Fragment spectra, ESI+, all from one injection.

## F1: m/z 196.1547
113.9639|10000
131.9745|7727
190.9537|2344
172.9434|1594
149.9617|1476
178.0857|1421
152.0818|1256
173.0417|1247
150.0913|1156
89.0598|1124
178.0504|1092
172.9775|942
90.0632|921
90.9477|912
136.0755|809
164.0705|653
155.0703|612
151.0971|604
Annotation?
Reads as inorganic or metal-containing ion. A better scan would help confirm this. (p = 0.78). It comes off at 61 s.

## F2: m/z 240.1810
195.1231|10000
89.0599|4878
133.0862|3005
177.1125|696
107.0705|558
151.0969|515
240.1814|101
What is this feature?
Losses from the precursor: C2H7N to 195.1231. Likely 3,6,9,12-Tetraoxatetradecan-1-ol, CCOCCOCCOCCOCCO (C10H22O5, [M+NH4]+). (p = 0.73). It comes off at 101 s.
Structure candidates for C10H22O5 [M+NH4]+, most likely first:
  3,6,9,12-Tetraoxatetradecan-1-ol, CCOCCOCCOCCOCCO, p=73%
  none of these, p=27%

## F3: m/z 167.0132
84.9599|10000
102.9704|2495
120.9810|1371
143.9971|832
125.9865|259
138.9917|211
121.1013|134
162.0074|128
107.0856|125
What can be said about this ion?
Reads as inorganic or metal-containing ion. (p = 0.80). It comes off at 60 s.

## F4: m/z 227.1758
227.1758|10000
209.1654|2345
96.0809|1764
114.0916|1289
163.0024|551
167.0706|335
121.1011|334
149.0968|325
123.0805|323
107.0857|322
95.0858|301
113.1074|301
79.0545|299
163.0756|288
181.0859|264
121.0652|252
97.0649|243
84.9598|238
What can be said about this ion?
Losses from the precursor: H2O to 209.1654. The ion is C12H23N2O2+. A better scan would help confirm this. (p = 0.95). It comes off at 150 s.

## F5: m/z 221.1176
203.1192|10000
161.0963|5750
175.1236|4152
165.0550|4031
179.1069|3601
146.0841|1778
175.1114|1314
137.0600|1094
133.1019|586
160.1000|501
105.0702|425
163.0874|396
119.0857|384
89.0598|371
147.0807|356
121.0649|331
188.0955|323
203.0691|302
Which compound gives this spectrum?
Losses from the precursor: C2H2O to 179.1069, CH2O2 to 175.1114, C4H8 to 165.0550, C2H4O2 to 161.0963. The ion is C13H17O3+. A better scan would help confirm this. It comes off at 148 s.

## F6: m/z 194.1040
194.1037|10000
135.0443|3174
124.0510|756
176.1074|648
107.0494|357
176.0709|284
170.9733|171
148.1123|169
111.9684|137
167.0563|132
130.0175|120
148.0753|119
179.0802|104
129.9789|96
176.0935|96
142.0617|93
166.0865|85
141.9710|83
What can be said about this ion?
Tentative composition C8H12N5O+. A better scan would help confirm this. It comes off at 148 s.

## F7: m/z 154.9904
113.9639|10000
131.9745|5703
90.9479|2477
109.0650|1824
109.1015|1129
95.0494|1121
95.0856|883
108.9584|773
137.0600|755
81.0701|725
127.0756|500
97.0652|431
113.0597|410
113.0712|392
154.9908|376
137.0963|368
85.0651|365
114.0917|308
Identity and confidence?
Reads as iron adduct ion (FeC4H7N2O+). (p = 0.92). It comes off at 149 s.

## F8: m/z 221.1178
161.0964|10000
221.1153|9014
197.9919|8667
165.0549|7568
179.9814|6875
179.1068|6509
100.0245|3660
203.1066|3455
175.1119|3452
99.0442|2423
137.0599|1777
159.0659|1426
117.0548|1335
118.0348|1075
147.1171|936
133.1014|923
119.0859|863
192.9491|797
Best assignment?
Losses from the precursor: H2O to 203.1066, C2H2O to 179.1068, C4H8 to 165.0549, C2H4O2 to 161.0964. By mass alone: 147.1171 C11H15+, 137.0599 C8H9O2+, 133.1014 C10H13+, 119.0859 C9H11+, 117.0548 C5H9O3+, 99.0442 C5H7O2+. No formula scored well. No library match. It comes off at 57 s.

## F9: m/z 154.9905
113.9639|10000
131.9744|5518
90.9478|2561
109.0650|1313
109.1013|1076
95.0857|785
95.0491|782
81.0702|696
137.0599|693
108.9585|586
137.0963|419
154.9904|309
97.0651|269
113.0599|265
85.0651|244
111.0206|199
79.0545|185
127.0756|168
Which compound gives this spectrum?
Reads as iron adduct ion (FeC4H7N2O+). (p = 0.92). It comes off at 65 s.

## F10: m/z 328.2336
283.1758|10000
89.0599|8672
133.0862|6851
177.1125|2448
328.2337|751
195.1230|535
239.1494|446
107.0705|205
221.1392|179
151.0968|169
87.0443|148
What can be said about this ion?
Losses from the precursor: C2H7N to 283.1758. Tentatively CCOCCOCCOCCOCCOCCOCCO (C14H30O7, [M+NH4]+). (p = 0.63). It comes off at 174 s.
Structure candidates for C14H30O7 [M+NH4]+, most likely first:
  CCOCCOCCOCCOCCOCCOCCO, p=63%
  none of these, p=37%

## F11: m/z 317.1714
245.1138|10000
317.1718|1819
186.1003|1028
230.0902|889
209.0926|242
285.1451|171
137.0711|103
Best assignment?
Ion C14H25N2O6+, likely [M+H]+ of C14H24N2O6; structure open. (p = 0.73). It comes off at 76 s.

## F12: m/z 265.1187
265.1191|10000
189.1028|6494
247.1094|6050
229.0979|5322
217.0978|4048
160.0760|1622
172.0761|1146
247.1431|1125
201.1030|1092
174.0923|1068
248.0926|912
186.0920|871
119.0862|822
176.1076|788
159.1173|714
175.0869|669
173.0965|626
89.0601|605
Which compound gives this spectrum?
Losses from the precursor: NH3 to 248.0926, H2O to 247.1094, 2 H2O to 229.0979, CH2O2 + H2O to 201.1030. Ion C13H17N2O4+, likely [M+H]+ of C13H16N2O4; structure open. (p = 0.84). It comes off at 175 s.
Structure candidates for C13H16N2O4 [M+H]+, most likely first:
  N#CCCOc1ccc(C(O)C(CO)NC=O)cc1, p=30%
  CC1c2c(O)cc(CO)cc2N2CC3NC3C1(O)O2, p=13%
  none of these, p=57%

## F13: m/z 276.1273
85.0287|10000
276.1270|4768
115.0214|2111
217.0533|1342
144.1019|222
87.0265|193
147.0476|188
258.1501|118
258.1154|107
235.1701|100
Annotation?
Losses from the precursor: C3H9N to 217.0533. Tentative composition C12H22NO4S+. (p = 0.88). It comes off at 143 s.

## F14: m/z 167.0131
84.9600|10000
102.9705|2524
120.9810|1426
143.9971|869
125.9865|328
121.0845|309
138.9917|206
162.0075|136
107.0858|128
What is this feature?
Reads as inorganic or metal-containing ion. (p = 0.80). It comes off at 88 s.

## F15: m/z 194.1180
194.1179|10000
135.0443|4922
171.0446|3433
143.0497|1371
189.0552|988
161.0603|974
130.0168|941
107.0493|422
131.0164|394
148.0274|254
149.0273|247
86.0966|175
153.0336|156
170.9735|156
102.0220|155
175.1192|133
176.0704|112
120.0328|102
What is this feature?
Losses from the precursor: C3H9N to 135.0443. The ion is C11H16NO2+. A better scan would help confirm this. It comes off at 56 s.

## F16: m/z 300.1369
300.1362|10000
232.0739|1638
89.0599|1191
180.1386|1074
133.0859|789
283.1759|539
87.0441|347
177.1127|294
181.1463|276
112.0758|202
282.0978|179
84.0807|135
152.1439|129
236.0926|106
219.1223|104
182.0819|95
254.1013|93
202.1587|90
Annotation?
Losses from the precursor: C5H8 to 232.0739. By mass alone: 152.1439 C10H18N+, 133.0859 C6H13O3+, 112.0758 C6H10NO+, 89.0599 C4H9O2+, 87.0441 C4H7O2+, 84.0807 C5H10N+. Possible markers: 133.0859 (polyethylene glycol unit), 89.0599 (polyethylene glycol unit). Ranked ion formulas (unconfirmed): C14H23NO4P+, score 0.32. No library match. It comes off at 160 s.

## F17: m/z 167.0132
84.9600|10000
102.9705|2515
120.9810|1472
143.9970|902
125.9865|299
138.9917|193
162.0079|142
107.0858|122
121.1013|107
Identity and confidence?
Reads as inorganic or metal-containing ion. (p = 0.80). It comes off at 164 s.

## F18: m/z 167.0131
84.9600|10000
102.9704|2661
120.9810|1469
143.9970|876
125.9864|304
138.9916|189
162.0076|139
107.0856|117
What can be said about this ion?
Reads as inorganic or metal-containing ion. (p = 0.80). It comes off at 110 s.

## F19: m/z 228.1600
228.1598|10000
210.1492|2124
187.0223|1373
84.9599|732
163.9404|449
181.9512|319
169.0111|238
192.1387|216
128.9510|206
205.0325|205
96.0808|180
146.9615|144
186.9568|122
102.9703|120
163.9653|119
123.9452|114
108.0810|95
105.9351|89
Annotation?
Losses from the precursor: H2O to 210.1492, 2 H2O to 192.1387. Tentative composition C12H22NO3+. It comes off at 60 s.

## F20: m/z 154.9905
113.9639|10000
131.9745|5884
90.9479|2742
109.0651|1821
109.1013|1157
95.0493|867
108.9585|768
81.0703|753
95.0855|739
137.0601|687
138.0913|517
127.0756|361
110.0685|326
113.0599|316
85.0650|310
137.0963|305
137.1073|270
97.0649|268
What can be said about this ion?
Reads as iron adduct ion (FeC4H7N2O+). (p = 0.92). It comes off at 118 s.

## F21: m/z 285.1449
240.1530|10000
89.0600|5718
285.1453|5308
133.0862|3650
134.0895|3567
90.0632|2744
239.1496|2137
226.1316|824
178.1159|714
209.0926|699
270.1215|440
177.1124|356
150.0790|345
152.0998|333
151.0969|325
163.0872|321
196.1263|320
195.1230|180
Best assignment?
Ion C13H21N2O5+, likely [M+H]+ of C13H20N2O5; structure open. It comes off at 145 s.

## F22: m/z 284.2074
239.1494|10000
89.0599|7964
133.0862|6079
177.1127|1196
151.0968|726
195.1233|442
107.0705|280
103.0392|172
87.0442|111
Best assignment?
Losses from the precursor: C2H7N to 239.1494. Tentatively 3,6,9,12,15-Pentaoxaheptadecan-1-ol, CCOCCOCCOCCOCCOCCO (C12H26O6, [M+NH4]+). (p = 0.55). It comes off at 145 s.
Structure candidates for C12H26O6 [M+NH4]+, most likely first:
  3,6,9,12,15-Pentaoxaheptadecan-1-ol, CCOCCOCCOCCOCCOCCO, p=55%
  none of these, p=45%

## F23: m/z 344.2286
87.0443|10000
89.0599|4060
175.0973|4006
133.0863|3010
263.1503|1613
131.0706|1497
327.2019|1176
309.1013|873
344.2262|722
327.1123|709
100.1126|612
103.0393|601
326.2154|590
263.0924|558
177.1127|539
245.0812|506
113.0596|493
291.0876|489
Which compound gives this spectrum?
Losses from the precursor: NH3 to 327.2019. Tentatively heptaethylene glycol, OCCOCCOCCOCCOCCOCCOCCO (C14H30O8, [M+NH4]+). (p = 0.61). It comes off at 157 s.
Structure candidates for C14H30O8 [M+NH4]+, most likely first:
  heptaethylene glycol, OCCOCCOCCOCCOCCOCCOCCO, p=61%
  none of these, p=39%

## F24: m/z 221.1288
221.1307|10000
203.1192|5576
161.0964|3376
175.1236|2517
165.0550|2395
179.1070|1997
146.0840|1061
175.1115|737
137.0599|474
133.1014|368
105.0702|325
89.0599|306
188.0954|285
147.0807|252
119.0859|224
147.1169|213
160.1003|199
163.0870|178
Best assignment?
Losses from the precursor: H2O to 203.1192, CH2O2 to 175.1236. By mass alone: 137.0599 C8H9O2+, 133.1014 C10H13+, 105.0702 C8H9+, 89.0599 C4H9O2+. Ranked ion formulas (unconfirmed): C12H17N2O2+, score 0.95. The first would be C12H16N2O2 as [M+H]+. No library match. It comes off at 148 s.

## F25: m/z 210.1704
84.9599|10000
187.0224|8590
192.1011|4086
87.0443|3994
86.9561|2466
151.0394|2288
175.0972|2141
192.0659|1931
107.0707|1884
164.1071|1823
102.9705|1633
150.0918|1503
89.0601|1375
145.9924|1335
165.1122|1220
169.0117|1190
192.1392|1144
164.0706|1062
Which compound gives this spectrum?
Losses from the precursor: C2H7N to 165.1122. The ion is C9H24NO4+. A better scan would help confirm this. It comes off at 127 s.

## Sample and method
Source given for the study: environmental samples
Mass spectrometer: Q Exactive
This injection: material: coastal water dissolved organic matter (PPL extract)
Dataset: IB Spray-Bio-DOM 2019 - Non-targted Metabolomics from Seaspray-Aerosol and River and Ocean DOM
Keywords: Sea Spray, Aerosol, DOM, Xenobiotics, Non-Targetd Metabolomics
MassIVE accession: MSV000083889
